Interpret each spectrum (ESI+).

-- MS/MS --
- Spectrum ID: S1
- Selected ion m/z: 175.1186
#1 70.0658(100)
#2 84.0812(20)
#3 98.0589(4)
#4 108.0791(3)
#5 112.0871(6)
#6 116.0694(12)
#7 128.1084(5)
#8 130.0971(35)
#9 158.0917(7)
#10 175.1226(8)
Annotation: Losses from the precursor: CH3NO to 130.0971. Likely Arginine, NC(N)=NCCCC(N)C(=O)O (C6H14N4O2, [M+H]+). Likely class: Carboxylic acids and derivatives. Confidence 0.84. Retention 0.3 min.
Possible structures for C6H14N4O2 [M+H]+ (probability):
Arginine, NC(N)=NCCCC(N)C(=O)O, p=84%
not listed, p=16%

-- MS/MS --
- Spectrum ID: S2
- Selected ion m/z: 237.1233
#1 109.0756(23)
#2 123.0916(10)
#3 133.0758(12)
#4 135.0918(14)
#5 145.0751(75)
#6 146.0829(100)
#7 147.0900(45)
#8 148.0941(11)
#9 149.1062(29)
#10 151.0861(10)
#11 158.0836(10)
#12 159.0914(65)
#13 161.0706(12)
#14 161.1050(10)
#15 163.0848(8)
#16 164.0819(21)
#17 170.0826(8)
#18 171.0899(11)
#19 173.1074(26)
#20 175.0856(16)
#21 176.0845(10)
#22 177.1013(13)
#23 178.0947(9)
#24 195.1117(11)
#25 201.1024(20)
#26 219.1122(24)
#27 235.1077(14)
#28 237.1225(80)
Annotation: Losses from the precursor: H2O to 219.1122, 2 H2O to 201.1024, C2H4O2 to 177.1013, CH2O2 + H2O to 173.1074. C12H17N2O3+; most likely C12H16N2O3 as [M+H]+. No structure assigned. Confidence 0.77. Retention 0.4 min.

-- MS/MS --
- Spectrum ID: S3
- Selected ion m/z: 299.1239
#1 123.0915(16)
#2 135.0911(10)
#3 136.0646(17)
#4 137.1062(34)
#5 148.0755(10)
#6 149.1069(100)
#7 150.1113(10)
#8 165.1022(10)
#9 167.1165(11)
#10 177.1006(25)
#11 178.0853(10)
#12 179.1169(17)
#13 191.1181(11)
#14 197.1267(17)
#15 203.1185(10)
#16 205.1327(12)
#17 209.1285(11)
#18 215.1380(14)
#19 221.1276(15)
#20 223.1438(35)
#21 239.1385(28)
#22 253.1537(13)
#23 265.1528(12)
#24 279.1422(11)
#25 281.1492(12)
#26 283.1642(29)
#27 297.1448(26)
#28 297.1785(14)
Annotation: Losses from the precursor: C6H8O6 to 123.0915. Best ion formula, uncertain: C13H19N2O6+. This scan alone may not settle the call. Confidence 0.77. Retention 0.4 min.

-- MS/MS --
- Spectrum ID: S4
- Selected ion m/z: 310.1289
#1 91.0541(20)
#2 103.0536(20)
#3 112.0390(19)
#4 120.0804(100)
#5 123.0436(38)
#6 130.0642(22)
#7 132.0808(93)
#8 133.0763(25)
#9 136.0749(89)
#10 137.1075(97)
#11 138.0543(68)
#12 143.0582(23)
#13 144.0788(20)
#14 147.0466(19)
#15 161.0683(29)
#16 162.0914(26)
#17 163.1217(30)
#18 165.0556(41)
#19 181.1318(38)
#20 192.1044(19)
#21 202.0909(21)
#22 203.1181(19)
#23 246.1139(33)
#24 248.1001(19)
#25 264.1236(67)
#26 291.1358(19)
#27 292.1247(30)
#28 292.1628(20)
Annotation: Losses from the precursor: CH2O2 to 264.1236, CH2O2 + H2O to 246.1139, C6H12O6 to 130.0642. The ion is C15H20NO6+. This scan alone may not settle the call. Confidence 0.96. Retention 0.5 min.
Possible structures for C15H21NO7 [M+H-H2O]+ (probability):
O=CC(NC(Cc1ccccc1)C(=O)O)C(O)C(O)C(O)CO, p=25%
not listed, p=75%

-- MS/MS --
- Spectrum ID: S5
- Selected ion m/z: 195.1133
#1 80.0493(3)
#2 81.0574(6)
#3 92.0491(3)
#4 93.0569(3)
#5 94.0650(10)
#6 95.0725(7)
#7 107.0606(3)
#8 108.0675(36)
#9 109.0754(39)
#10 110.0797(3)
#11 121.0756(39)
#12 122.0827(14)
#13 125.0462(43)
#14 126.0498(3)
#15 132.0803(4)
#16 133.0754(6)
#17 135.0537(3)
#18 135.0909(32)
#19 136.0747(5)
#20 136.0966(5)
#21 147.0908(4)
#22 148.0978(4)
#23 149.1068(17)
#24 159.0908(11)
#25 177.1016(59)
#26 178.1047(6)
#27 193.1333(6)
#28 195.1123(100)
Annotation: Losses from the precursor: H2O to 177.1016, CH2O2 to 149.1068. C10H15N2O2+; most likely C10H14N2O2 as [M+H]+. No structure assigned. Confidence 0.88. Retention 0.6 min.

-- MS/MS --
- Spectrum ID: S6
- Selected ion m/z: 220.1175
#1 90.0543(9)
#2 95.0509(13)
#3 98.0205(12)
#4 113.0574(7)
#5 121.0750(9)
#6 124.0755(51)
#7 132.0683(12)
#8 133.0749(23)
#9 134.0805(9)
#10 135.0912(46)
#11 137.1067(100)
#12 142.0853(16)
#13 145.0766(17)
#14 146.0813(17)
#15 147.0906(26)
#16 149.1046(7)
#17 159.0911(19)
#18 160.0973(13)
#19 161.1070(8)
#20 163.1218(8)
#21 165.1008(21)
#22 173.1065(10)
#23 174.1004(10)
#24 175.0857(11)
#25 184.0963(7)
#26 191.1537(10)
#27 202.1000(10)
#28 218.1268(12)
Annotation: Losses from the precursor: C2H4O2 to 160.0973. The ion is C9H18NO5+. Some main peaks are unassigned, so the spectrum may be mixed. Retention 0.6 min.

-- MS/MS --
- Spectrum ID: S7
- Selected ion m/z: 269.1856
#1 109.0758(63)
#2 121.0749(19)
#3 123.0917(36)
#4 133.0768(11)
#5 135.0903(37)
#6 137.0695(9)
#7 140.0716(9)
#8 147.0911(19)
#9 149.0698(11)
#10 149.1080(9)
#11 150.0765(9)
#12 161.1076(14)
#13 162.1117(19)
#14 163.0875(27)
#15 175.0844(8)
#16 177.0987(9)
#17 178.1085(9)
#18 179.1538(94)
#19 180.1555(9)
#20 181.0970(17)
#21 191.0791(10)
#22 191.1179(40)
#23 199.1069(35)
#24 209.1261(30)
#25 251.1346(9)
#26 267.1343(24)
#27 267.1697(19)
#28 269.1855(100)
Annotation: Small ions: 140.0716 C7H10NO2+, 123.0917 C7H11N2+, 109.0758 C6H9N2+. Ranked ion formulas (unconfirmed): C14H25N2O3+ (76% of fragment height). If right, neutral C14H24N2O3, [M+H]+. Retention 0.6 min.

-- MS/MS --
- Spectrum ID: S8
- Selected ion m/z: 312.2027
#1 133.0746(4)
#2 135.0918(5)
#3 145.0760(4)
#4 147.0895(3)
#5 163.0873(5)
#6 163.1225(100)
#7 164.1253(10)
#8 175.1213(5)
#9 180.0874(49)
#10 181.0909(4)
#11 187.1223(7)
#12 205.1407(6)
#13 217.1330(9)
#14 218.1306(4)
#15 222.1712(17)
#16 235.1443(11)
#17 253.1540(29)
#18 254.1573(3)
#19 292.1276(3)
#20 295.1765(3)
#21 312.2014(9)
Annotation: No confident match or formula. Retention 0.6 min.

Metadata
Sample origin: Solanum tuberosum
Instrument: maXis
Study design: Metabolite profiling of potato samples, probably covering several varieties or preparations with three replicates each. The runs include blanks and standard mixes.
Preparation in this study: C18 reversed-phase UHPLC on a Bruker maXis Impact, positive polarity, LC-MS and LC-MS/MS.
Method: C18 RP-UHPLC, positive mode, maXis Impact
Project: Food potato 2018
Keywords: Food, potato
